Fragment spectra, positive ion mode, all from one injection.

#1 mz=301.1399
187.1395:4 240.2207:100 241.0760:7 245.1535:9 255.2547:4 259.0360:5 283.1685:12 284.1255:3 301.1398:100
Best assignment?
Ion formula C16H22NaO4+; adduct and structure open. This ion alone may not settle the call. It comes off at 853 s.

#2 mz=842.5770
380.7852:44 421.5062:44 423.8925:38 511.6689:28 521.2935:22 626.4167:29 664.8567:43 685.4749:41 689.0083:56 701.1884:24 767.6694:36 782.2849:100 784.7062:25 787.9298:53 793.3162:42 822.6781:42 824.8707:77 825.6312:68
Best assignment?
Tentative composition C50H76N5O6+. This ion alone may not settle the call. Some main peaks are unassigned, so the spectrum may be mixed. It comes off at 859 s.

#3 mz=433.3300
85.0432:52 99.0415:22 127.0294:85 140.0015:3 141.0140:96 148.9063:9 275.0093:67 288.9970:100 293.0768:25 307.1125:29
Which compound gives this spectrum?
Tentative composition C27H45O4+. This scan alone may not settle the call. Some main peaks are unassigned, so the spectrum may be mixed. It comes off at 860 s.

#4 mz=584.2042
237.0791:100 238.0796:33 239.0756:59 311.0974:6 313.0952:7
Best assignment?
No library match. Tentative formulas, best first: C29H34N3O8S+, score 0.16. It comes off at 860 s.

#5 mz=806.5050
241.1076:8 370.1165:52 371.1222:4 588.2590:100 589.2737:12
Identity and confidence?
Tentative composition C48H69N3NaO6+. This scan alone may not settle the call. Some main peaks are unassigned, so the spectrum may be mixed. It comes off at 857 s.

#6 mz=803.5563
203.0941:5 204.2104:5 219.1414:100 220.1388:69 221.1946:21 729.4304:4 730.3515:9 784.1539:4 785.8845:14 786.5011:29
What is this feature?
Tentative composition C48H73N4O6+. The selected precursor is its M+2 isotope peak. It comes off at 858 s.

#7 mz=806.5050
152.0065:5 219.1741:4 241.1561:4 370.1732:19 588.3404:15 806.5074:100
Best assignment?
Tentatively CC(C)Cc1cc(Cn2c(=O)n(Cc3cc(CC(C)C)c(O)c(C(C)(C)C)c3)c(=O)n(Cc3cc(CC(C)C)c(O)c(C(C)(C)C)c3)c2=O)cc(C(C)(C)C)c1O or a related isomer (C48H69N3O6, [M+Na]+). (p = 0.51). It comes off at 856 s.
Structure candidates for C48H69N3O6 [M+Na]+, most likely first: 0.30 Irganox 3114, CC(C)(C)c1cc(Cn2c(=O)n(Cc3cc(C(C)(C)C)c(O)c(C(C)(C)C)c3)c(=O)n(Cc3cc(C(C)(C)C)c(O)c(C(C)(C)C)c3)c2=O)cc(C(C)(C)C)c1O; 0.03 CC(C)Cc1cc(Cn2c(=O)n(Cc3cc(CC(C)C)c(O)c(C(C)(C)C)c3)c(=O)n(Cc3cc(CC(C)C)c(O)c(C(C)(C)C)c3)c2=O)cc(C(C)(C)C)c1O; 0.67 none of these
Fragment ions: 806.5074 C48H69N3NaO6+ precursor; 370.1732 C18H25N3NaO4+; 241.1561 C15H22NaO+; 219.1741 C15H23O+; 152.0065 C3H3N3NaO3+

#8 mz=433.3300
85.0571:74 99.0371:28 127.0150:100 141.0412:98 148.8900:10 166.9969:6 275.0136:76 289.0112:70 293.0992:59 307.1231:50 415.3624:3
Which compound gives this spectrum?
Tentative composition C27H45O4+. This scan alone may not settle the call. Some main peaks are unassigned, so the spectrum may be mixed. It comes off at 849 s.

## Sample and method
Acquired on: LTQ Velos ETD
Preparation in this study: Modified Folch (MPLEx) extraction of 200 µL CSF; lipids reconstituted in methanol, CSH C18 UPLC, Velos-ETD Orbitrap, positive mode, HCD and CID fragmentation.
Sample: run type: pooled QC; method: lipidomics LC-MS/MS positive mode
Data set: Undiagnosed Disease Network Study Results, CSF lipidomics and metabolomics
